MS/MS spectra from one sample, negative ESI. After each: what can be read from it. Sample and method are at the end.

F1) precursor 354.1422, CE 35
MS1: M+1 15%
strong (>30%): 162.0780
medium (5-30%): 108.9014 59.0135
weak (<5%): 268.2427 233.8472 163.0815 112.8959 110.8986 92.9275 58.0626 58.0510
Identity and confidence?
Unassigned. Observed at 1.5 min.

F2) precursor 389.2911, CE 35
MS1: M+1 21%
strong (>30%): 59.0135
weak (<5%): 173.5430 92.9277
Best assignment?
Ion formula probably C21H41O6-. (p = 0.75). Observed at 1.6 min.
Peak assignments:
  59.0135 = C2H3O2-

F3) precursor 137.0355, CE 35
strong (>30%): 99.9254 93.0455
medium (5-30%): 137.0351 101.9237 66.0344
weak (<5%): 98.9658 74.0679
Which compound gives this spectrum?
C6H5N2O2-; most likely C6H6N2O2 as [M-H]-. No structure assigned. This scan alone may not settle the call. (p = 0.90) The spectrum may be mixed. Observed at 1.7 min.
Chance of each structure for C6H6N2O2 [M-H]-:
  Urocanic acid, O=C(O)C=Cc1cnc[nH]1, p=10%
  2-aminonicotinic acid, Nc1ncccc1C(=O)O, p=8%
  none of these, p=82%
Peak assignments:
  66.0344 = C4H4N- (C2HNO2 lost)
  93.0455 = C5H5N2- (CO2 lost)
  137.0351 = precursor

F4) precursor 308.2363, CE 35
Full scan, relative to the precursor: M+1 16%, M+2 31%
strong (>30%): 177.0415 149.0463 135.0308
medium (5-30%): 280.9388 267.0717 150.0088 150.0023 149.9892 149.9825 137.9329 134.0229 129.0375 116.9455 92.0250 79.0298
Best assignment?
No annotation. Observed at 1.8 min.

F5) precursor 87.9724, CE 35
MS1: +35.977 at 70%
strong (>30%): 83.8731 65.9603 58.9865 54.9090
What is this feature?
Likely inorganic or metal-containing ion. (p = 0.65). Observed at 1.8 min.

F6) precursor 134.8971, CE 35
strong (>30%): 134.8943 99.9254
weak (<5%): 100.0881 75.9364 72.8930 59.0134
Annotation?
Likely inorganic or metal-containing ion. (p = 0.65). Observed at 1.9 min.

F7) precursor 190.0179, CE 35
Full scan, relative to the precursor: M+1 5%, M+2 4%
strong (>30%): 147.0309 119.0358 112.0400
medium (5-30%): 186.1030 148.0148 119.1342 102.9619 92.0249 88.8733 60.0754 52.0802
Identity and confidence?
C6H8NO4S-; most likely C6H9NO4S as [M-H]-. No structure assigned. Observed at 2.1 min.

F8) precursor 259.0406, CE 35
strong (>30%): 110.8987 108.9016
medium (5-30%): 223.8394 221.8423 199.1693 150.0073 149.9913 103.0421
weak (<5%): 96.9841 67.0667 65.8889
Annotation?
Likely inorganic or metal-containing ion. (p = 0.80) The spectrum may be mixed. Observed at 2.1 min.

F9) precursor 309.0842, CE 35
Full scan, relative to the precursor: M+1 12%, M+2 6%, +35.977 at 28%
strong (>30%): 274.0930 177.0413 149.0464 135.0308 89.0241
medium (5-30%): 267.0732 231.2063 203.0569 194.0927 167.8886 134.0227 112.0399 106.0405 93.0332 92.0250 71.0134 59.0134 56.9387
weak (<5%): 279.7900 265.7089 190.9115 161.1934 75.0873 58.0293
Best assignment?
C12H13N4O6-; most likely C12H14N4O6 as [M-H]-. No structure assigned. (p = 0.81). Observed at 2.1 min.
Peak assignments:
  58.0293 = C2H4NO-
  59.0134 = C2H3O2-
  71.0134 = C3H3O2-
  89.0241 = C3H5O3-
  92.0250 = C4H2N3-
  106.0405 = C5H4N3-
  112.0399 = C5H6NO2-
  135.0308 = C5H3N4O-
  149.0464 = C6H5N4O-
  177.0413 = C7H5N4O2-
  194.0927 = C9H12N3O2-
  203.0569 = C9H7N4O2-
  267.0732 = C10H11N4O5- (C2H2O lost)

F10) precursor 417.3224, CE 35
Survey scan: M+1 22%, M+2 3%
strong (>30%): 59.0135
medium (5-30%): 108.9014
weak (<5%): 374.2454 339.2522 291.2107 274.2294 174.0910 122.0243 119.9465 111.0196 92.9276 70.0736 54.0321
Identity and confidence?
The ion is C23H45O6-. This scan alone may not settle the call. (p = 0.96). Observed at 2.2 min.
Peak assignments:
  59.0135 = C2H3O2-

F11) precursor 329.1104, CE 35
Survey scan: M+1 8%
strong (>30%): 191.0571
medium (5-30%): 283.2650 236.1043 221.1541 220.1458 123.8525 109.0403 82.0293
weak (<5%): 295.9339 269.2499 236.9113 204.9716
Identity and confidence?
Ranked ion formulas (unconfirmed): C12H17N4O7- (score 0.50, explains 38%). Observed at 2.2 min.

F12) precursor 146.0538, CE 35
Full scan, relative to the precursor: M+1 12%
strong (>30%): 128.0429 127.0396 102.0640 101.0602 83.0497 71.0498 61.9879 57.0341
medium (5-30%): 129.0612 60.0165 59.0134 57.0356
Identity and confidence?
Ion formula probably C6H9O4-. What was isolated is the M+1 isotope of that ion. (p = 0.62). Observed at 2.2 min.

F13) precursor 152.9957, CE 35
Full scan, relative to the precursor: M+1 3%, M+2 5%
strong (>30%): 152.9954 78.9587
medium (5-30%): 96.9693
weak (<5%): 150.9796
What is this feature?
Likely inorganic or metal-containing ion. (p = 0.80). Observed at 2.8 min.

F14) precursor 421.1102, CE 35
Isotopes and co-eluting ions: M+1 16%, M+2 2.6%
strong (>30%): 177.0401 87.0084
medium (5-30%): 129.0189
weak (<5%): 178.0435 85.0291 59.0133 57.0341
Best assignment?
Unassigned. Observed at 2.8 min.

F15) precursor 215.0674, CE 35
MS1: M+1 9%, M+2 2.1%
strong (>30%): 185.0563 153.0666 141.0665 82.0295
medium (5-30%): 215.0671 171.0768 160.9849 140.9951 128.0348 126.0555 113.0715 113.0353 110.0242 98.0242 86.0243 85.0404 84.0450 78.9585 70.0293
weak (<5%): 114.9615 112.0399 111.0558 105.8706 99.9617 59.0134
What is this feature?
[M-H]- of C8H12N2O5; a weak lead is O=C1CCC(C(=O)NC(CO)C(=O)O)N1 or something close to it. (p = 0.57). Observed at 2.8 min.
Chance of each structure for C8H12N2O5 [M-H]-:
  O=C1CCC(C(=O)NC(CO)C(=O)O)N1, p=57%
  none of these, p=43%
Peak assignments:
  59.0134 = C2H3O2-
  70.0293 = C3H4NO-
  82.0295 = C4H4NO-
  84.0450 = C4H6NO-
  85.0404 = C3H5N2O-
  86.0243 = C3H4NO2-
  98.0242 = C4H4NO2-
  110.0242 = C5H4NO2-
  111.0558 = C5H7N2O-
  112.0399 = C5H6NO2-
  113.0353 = C4H5N2O2-
  113.0715 = C5H9N2O-
  126.0555 = C6H8NO2- (C2H3NO3 lost)
  128.0348 = C5H6NO3- (C3H5NO2 lost)
  141.0665 = C6H9N2O2- (C2H2O3 lost)
  153.0666 = C7H9N2O2- (CH2O3 lost)
  171.0768 = C7H11N2O3- (CO2 lost)
  185.0563 = C7H9N2O4- (CH2O lost)
  215.0671 = precursor

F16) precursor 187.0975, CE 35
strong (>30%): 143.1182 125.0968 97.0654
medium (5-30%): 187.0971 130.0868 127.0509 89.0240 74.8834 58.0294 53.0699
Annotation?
Tentatively Azelaic acid, O=C(O)CCCCCCCC(=O)O (C9H16O4, [M-H]-). (p = 0.56) The spectrum may be mixed. Observed at 2.8 min.
Chance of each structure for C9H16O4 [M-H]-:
  Azelaic acid, O=C(O)CCCCCCCC(=O)O, p=56%
  none of these, p=44%
Peak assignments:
  89.0240 = C3H5O3- (C6H10O lost)
  97.0654 = C6H9O- (C3H6O3 lost)
  125.0968 = C8H13O- (CH2O3 lost)
  187.0971 = precursor

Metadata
Organism or sample type: Vibrio cholerae
Acquired on: Thermo Fusion Orbitrap
Strain: N16961 background
Method: hilic neg
Material: bacterial cells
Dataset: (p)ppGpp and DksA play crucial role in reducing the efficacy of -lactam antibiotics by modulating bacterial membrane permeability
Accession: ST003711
